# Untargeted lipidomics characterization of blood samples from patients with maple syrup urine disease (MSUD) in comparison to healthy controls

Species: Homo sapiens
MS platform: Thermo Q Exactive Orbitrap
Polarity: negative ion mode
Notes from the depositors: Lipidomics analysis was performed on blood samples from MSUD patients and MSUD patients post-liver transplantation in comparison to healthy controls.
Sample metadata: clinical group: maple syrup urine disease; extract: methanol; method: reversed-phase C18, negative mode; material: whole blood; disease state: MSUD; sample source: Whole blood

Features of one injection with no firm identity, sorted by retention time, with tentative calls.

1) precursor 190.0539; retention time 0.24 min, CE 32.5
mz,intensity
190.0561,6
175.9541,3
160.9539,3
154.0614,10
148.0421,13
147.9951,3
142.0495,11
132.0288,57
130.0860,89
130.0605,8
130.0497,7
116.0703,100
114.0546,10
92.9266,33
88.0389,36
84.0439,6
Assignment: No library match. Formula: undetermined. The spectrum may be mixed.

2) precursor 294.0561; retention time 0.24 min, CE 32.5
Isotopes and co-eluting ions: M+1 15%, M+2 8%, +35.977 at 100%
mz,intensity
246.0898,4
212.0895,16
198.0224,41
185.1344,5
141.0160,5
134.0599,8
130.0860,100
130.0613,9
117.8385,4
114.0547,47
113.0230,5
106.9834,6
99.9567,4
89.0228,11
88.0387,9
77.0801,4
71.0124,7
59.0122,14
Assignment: Composition C12H12N3O4S-; not identified further. A better scan would help confirm this.

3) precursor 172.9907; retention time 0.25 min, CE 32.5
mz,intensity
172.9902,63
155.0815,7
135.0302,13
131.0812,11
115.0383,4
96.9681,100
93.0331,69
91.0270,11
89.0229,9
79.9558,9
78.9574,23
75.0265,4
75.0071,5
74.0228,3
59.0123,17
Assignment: Composition C6H5O4S-; not identified further. A better scan would help confirm this. Some main peaks are unassigned, so the spectrum may be mixed. The spectrum may be mixed.

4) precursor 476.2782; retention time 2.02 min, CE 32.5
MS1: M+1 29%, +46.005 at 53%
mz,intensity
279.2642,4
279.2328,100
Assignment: Likely the lipid LPE 18:2 (C23H44NO7P, [M-H]-). Estimated probability 0.82.
Assigned peaks: 279.2328 C18H31O2-

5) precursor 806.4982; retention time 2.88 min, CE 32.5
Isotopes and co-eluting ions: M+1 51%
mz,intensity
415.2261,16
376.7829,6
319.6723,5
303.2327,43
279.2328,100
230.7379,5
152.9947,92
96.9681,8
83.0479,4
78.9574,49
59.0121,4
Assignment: Ion C44H73NO10P-, likely [M-H]- of C44H74NO10P; structure open. A better scan would help confirm this. Estimated probability 0.92.
Assigned peaks: 415.2261 C21H36O6P-; 303.2327 C20H31O2-; 279.2328 C18H31O2-; 152.9947 C3H6O5P-

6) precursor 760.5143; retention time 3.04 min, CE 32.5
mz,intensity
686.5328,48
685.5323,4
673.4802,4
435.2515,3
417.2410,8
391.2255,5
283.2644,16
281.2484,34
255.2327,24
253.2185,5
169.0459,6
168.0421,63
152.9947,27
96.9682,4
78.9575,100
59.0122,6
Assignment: Best ion formula, uncertain: C40H75NO10P-. This ion alone may not settle the call. The spectrum may be mixed.

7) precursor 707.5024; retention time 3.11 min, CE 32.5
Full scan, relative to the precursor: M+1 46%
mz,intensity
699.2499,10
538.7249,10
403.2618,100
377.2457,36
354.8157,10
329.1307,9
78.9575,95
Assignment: Best ion formula, uncertain: C41H72O7P-. Estimated probability 0.73.
Assigned peaks: 403.2618 C21H40O5P-; 377.2457 C19H38O5P-; 329.1307 C19H22O3P-

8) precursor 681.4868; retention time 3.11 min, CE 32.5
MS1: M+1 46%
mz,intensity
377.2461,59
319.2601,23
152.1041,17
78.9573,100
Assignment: Best ion formula, uncertain: C39H70O7P-. Some main peaks are unassigned, so the spectrum may be mixed.
